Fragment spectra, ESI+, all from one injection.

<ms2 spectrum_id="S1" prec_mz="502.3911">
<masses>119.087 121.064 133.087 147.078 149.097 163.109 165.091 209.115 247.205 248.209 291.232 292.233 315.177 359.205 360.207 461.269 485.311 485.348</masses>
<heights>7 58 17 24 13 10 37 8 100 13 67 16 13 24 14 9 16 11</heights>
<ann>"C9H11+" "C8H9O+" "" "" "C10H13O+" "" "C10H13O2+" "" "C17H27O+" "" "C19H31O2+" "" "" "" "" "" "" ""</ann>
</ms2>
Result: Ion formula probably C31H52NO4+. tR 11.5 min.

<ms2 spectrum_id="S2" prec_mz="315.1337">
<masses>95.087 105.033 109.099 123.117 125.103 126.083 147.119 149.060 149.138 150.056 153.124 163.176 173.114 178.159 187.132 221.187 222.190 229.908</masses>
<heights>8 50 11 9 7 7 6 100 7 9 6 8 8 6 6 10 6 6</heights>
<ann>"C7H11+" "C7H5O+" "" "C9H15+" "" "" "C11H15+" "C9H9O2+" "" "C8H8NO2+" "" "" "" "" "" "" "" ""</ann>
</ms2>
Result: Ion formula probably C17H19N2O4+. tR 11.5 min.

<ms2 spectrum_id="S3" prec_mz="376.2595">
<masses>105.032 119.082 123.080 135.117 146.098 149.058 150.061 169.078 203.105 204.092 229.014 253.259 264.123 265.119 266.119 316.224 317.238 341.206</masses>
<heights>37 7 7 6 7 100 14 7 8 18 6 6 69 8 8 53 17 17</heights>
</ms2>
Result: Formula candidates: C21H34N3O3+, score 0.13. tR 11.5 min.

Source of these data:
Source given for the study: Colostethus panamansis
MS platform: maXis
Extract: ethyl acetate
Medium: R2A broth
Setting: ventral skin
Title: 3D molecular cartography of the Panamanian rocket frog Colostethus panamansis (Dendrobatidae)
Keywords: Colostethus panamansis, 3D molecular cartography, skin-associated bacteria
Accession: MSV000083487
